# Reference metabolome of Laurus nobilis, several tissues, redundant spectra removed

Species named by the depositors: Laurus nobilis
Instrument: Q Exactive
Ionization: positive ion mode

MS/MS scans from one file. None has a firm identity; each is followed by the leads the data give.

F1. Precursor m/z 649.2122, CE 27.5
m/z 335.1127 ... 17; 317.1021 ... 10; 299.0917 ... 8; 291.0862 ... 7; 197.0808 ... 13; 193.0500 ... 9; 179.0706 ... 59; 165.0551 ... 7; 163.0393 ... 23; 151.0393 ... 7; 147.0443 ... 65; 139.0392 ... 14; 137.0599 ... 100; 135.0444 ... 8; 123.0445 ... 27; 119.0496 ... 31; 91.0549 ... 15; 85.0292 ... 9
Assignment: [M+H]+ of C31H36O15; a weak lead is COc1cc(C(c2c(O)cc(O)c3c2OC(c2ccc(O)c(O)c2)C(O)C3)C(CO)OC2OC(CO)C(O)C(O)C2O)ccc1O or something close to it. Confidence 0.51.
Peak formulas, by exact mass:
- 85.0292: C4H5O2+
- 91.0549: C7H7+
- 119.0496: C8H7O+
- 123.0445: C7H7O2+
- 135.0444: C8H7O2+
- 137.0599: C8H9O2+
- 139.0392: C7H7O3+
- 147.0443: C9H7O2+
- 151.0393: C8H7O3+
- 163.0393: C9H7O3+
- 165.0551: C9H9O3+
- 179.0706: C10H11O3+
- 193.0500: C10H9O4+
- 197.0808: C10H13O4+
- 291.0862: C15H15O6+
- 299.0917: C17H15O5+
- 317.1021: C17H17O6+
- 335.1127: C17H19O7+

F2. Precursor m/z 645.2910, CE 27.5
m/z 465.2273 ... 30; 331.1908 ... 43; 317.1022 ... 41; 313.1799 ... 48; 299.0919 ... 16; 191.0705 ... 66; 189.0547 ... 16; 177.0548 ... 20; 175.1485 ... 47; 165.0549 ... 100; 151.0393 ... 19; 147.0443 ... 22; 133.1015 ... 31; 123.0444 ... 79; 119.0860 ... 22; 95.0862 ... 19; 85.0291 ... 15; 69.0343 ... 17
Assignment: Ion C34H45O12+, likely [M+H]+ of C34H44O12; structure open. Confidence 0.75.
Peak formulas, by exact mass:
- 69.0343: C4H5O+
- 85.0291: C4H5O2+
- 95.0862: C7H11+
- 119.0860: C9H11+
- 123.0444: C7H7O2+
- 133.1015: C10H13+
- 147.0443: C9H7O2+
- 151.0393: C8H7O3+
- 165.0549: C9H9O3+
- 175.1485: C13H19+
- 177.0548: C10H9O3+
- 189.0547: C11H9O3+
- 191.0705: C11H11O3+
- 299.0919: C17H15O5+
- 313.1799: C20H25O3+
- 317.1022: C17H17O6+
- 331.1908: C20H27O4+
- 465.2273: C28H33O6+

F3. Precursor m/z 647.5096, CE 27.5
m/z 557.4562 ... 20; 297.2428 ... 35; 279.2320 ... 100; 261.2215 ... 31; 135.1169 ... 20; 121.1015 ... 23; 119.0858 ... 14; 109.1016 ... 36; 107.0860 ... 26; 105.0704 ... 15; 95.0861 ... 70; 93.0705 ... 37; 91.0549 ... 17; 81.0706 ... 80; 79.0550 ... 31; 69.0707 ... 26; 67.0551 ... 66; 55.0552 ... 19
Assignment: Small ions: 135.1169 C10H15+, 121.1015 C9H13+, 119.0858 C9H11+, 109.1016 C8H13+, 107.0860 C8H11+, 105.0704 C8H9+, 95.0861 C7H11+, 93.0705 C7H9+, 91.0549 C7H7+. Possible markers: 91.0549 (benzyl or tropylium).

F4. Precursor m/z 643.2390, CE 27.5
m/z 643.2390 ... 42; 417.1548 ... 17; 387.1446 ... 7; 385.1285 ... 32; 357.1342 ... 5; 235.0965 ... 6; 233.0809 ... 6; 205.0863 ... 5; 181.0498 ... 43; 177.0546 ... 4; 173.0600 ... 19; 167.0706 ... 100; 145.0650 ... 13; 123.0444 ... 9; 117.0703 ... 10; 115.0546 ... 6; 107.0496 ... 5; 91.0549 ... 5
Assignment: Ion C33H39O13+, likely [M+H]+ of C33H38O13; structure open. Class: Furanoid lignans. Confidence 0.74.
Peak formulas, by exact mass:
- 91.0549: C7H7+
- 107.0496: C7H7O+
- 115.0546: C9H7+
- 117.0703: C9H9+
- 123.0444: C7H7O2+
- 145.0650: C10H9O+
- 167.0706: C9H11O3+
- 173.0600: C11H9O2+
- 177.0546: C10H9O3+
- 181.0498: C9H9O4+
- 205.0863: C12H13O3+
- 233.0809: C13H13O4+
- 235.0965: C13H15O4+
- 357.1342: C20H21O6+
- 385.1285: C21H21O7+
- 387.1446: C21H23O7+
- 417.1548: C22H25O8+
- 643.2390: precursor

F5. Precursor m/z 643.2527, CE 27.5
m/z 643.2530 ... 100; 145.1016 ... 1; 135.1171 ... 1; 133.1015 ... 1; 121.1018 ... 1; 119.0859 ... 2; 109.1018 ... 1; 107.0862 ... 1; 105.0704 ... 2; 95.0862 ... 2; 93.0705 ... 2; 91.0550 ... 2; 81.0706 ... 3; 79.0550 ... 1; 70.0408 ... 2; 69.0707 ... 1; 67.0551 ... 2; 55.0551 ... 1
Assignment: Small ions: 145.1016 C11H13+, 135.1171 C10H15+, 133.1015 C10H13+, 121.1018 C9H13+, 119.0859 C9H11+, 109.1018 C8H13+, 107.0862 C8H11+, 105.0704 C8H9+, 95.0862 C7H11+, 93.0705 C7H9+.

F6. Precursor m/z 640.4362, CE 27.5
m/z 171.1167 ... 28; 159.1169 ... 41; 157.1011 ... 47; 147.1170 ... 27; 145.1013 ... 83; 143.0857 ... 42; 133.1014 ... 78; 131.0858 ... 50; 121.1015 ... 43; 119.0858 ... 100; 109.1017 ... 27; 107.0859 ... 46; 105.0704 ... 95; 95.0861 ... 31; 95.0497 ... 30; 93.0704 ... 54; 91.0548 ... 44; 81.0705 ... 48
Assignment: Ion formula probably C42H58NO4+. Confidence 0.72.
Peak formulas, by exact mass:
- 81.0705: C6H9+
- 91.0548: C7H7+
- 93.0704: C7H9+
- 95.0497: C6H7O+
- 95.0861: C7H11+
- 105.0704: C8H9+
- 107.0859: C8H11+
- 109.1017: C8H13+
- 119.0858: C9H11+
- 121.1015: C9H13+
- 131.0858: C10H11+
- 133.1014: C10H13+
- 143.0857: C11H11+
- 145.1013: C11H13+
- 147.1170: C11H15+
- 157.1011: C12H13+
- 159.1169: C12H15+
- 171.1167: C13H15+

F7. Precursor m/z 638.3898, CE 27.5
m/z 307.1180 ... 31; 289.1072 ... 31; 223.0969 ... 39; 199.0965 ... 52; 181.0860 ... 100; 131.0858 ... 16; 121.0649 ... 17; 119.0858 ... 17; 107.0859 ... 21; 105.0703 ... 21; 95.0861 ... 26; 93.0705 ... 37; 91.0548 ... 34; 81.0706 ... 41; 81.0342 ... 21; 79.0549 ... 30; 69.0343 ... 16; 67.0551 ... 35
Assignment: Ion formula probably C34H56NO10+. Confidence 0.59.
Peak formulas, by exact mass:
- 67.0551: C5H7+
- 69.0343: C4H5O+
- 79.0549: C6H7+
- 81.0342: C5H5O+
- 81.0706: C6H9+
- 91.0548: C7H7+
- 93.0705: C7H9+
- 95.0861: C7H11+
- 105.0703: C8H9+
- 107.0859: C8H11+
- 119.0858: C9H11+
- 121.0649: C8H9O+
- 131.0858: C10H11+
- 181.0860: C10H13O3+
- 199.0965: C10H15O4+
- 223.0969: C12H15O4+
- 289.1072: C16H17O5+
- 307.1180: C16H19O6+

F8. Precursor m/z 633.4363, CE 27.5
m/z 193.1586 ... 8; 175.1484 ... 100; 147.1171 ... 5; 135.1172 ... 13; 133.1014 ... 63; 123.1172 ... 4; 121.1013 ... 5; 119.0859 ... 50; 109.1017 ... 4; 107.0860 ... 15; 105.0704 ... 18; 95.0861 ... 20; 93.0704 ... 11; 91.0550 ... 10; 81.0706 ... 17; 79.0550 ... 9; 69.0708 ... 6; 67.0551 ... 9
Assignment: Ion formula probably C37H61O8+. Confidence 0.56.
Peak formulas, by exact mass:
- 67.0551: C5H7+
- 69.0708: C5H9+
- 79.0550: C6H7+
- 81.0706: C6H9+
- 91.0550: C7H7+
- 93.0704: C7H9+
- 95.0861: C7H11+
- 105.0704: C8H9+
- 107.0860: C8H11+
- 109.1017: C8H13+
- 119.0859: C9H11+
- 121.1013: C9H13+
- 123.1172: C9H15+
- 133.1014: C10H13+
- 135.1172: C10H15+
- 147.1171: C11H15+
- 175.1484: C13H19+
- 193.1586: C13H21O+

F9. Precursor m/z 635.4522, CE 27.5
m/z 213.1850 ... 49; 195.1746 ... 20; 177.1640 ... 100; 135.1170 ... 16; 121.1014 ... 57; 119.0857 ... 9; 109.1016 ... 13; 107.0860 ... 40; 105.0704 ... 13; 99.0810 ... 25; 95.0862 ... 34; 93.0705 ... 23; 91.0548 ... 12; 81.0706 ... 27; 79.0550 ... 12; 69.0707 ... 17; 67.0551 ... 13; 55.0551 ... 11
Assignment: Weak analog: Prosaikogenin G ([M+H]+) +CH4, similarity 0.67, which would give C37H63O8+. Ranked ion formulas (unconfirmed): C37H63O8+ (76% of fragment height). The first would be C37H62O8 as [M+H]+. Under C37H63O8+: peaks explained: 213.1850 C13H25O2+, 195.1746 C13H23O+, 177.1640 C13H21+, 135.1170 C10H15+, 121.1014 C9H13+, 119.0857 C9H11+, 109.1016 C8H13+, 107.0860 C8H11+, 105.0704 C8H9+, 99.0810 C6H11O+, 95.0862 C7H11+, 93.0705 C7H9+, 91.0548 C7H7+, 81.0706 C6H9+, 79.0550 C6H7+, 69.0707 C5H9+, 67.0551 C5H7+, 55.0551 C4H7+.

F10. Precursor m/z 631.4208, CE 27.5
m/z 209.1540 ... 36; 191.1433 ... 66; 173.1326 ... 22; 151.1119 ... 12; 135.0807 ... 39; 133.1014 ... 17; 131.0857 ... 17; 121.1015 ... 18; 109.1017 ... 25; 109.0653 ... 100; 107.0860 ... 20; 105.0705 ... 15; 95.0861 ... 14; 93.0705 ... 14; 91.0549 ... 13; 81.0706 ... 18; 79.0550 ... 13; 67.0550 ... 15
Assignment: Ranked ion formulas (unconfirmed): C37H59O8+ (88% of fragment height). The first would be C37H58O8 as [M+H]+. Under C37H59O8+: assigned ions: 209.1540 C13H21O2+, 191.1433 C13H19O+, 173.1326 C13H17+, 151.1119 C10H15O+, 135.0807 C9H11O+, 133.1014 C10H13+, 131.0857 C10H11+, 121.1015 C9H13+, 109.1017 C8H13+, 109.0653 C7H9O+, 107.0860 C8H11+, 105.0705 C8H9+, 95.0861 C7H11+, 93.0705 C7H9+, 91.0549 C7H7+, 81.0706 C6H9+, 79.0550 C6H7+, 67.0550 C5H7+.

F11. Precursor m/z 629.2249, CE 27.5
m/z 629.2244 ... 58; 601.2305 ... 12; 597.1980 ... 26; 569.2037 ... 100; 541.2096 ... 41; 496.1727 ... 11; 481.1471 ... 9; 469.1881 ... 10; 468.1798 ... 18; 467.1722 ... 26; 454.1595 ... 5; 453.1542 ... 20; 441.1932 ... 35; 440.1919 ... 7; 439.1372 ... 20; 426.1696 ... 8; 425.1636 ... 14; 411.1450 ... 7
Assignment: Ion formula probably C33H33N4O9+. Confidence 0.59.
Peak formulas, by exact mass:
- 425.1636: C27H23NO4+•
- 439.1372: C22H21N3O7+•
- 467.1722: C27H23N4O4+
- 496.1727: C25H26N3O8+
- 541.2096: C30H29N4O6+
- 569.2037: C31H29N4O7+
- 597.1980: C32H29N4O8+
- 601.2305: C32H33N4O8+
- 629.2244: precursor

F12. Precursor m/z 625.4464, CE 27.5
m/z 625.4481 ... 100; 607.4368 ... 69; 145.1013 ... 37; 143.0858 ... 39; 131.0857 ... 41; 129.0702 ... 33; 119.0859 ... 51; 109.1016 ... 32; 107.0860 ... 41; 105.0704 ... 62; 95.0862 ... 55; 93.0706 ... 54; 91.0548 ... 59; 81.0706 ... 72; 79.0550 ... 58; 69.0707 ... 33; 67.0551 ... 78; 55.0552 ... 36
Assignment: Ion formula probably C39H61O6+. Confidence 0.81.
Peak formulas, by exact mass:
- 55.0552: C4H7+
- 67.0551: C5H7+
- 69.0707: C5H9+
- 79.0550: C6H7+
- 81.0706: C6H9+
- 91.0548: C7H7+
- 93.0706: C7H9+
- 95.0862: C7H11+
- 105.0704: C8H9+
- 107.0860: C8H11+
- 109.1016: C8H13+
- 119.0859: C9H11+
- 129.0702: C10H9+
- 131.0857: C10H11+
- 143.0858: C11H11+
- 145.1013: C11H13+
- 607.4368: C39H59O5+
- 625.4481: precursor

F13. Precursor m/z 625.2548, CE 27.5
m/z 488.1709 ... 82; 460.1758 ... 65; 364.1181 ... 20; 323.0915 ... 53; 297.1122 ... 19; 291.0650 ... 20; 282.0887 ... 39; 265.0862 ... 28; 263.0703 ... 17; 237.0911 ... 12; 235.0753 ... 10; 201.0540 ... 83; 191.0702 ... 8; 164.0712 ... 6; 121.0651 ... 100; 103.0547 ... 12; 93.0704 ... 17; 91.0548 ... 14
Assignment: [M+H]+ of C36H36N2O8; a weak lead is Cannabisin D, COc1cc(C2c3cc(O)c(OC)cc3C=C(C(=O)NCCc3ccc(O)cc3)C2C(=O)NCCc2ccc(O)cc2)ccc1O or something close to it. Confidence 0.51.
Chance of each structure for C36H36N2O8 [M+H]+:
- Cannabisin D, COc1cc(C2c3cc(O)c(OC)cc3C=C(C(=O)NCCc3ccc(O)cc3)C2C(=O)NCCc2ccc(O)cc2)ccc1O: 0.32
- COc1cc(C2c3cc(O)c(OC)cc3C(=CC(=O)NCCc3ccc(O)cc3)C2C(=O)NCCc2ccc(O)cc2)ccc1O: 0.08
- Grossamide or its isomer, COc1cc(C2Oc3c(OC)cc(C=CC(=O)NCCc4ccc(O)cc4)cc3C2C(=O)NCCc2ccc(O)cc2)ccc1O: 0.06
- Heliotropamide, COc1cc(C=C2C(=O)N(CCc3ccc(O)cc3)C(c3ccc(O)c(OC)c3)C2C(=O)NCCc2ccc(O)cc2)ccc1O: 0.03
- COc1cc(C=C(C(=O)NCCc2ccc(O)cc2)C(=Cc2ccc(O)c(OC)c2)C(=O)NCCc2ccc(O)cc2)ccc1O: 0.03
- not listed: 0.48
Peak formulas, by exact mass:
- 91.0548: C7H7+
- 93.0704: C7H9+
- 103.0547: C8H7+
- 121.0651: C8H9O+
- 164.0712: C9H10NO2+
- 191.0702: C11H11O3+
- 235.0753: C16H11O2+
- 237.0911: C16H13O2+
- 263.0703: C17H11O3+
- 265.0862: C17H13O3+
- 282.0887: C17H14O4+•
- 291.0650: C18H11O4+
- 297.1122: C18H17O4+
- 323.0915: C19H15O5+
- 364.1181: C21H18NO5+
- 460.1758: C27H26NO6+
- 488.1709: C28H26NO7+

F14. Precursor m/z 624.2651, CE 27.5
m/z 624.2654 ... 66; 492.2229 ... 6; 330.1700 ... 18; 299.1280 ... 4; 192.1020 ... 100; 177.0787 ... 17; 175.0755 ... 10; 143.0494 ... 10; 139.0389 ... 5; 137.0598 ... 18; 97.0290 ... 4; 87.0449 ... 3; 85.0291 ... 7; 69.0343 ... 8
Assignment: Ion C30H42NO13+, likely [M+H]+ of C30H41NO13; structure open. Class: Isoquinolines and derivatives. Confidence 0.84.
Peak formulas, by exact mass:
- 69.0343: C4H5O+
- 85.0291: C4H5O2+
- 137.0598: C8H9O2+
- 139.0389: C7H7O3+
- 143.0494: C10H7O+
- 175.0755: C11H11O2+
- 177.0787: C10H11NO2+•
- 192.1020: C11H14NO2+
- 299.1280: C18H19O4+
- 330.1700: C19H24NO4+
- 492.2229: C25H34NO9+
- 624.2654: precursor

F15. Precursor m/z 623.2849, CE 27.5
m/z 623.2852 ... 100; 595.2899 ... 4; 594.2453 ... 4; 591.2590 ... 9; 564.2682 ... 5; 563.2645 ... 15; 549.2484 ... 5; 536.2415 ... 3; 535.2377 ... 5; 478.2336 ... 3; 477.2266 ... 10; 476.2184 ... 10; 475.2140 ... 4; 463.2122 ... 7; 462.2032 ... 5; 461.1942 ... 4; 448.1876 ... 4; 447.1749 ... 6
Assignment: Precursor loses CO to 595.2899, CH4O to 591.2590, C2H4O2 to 563.2645, C6H10O4 to 477.2266.
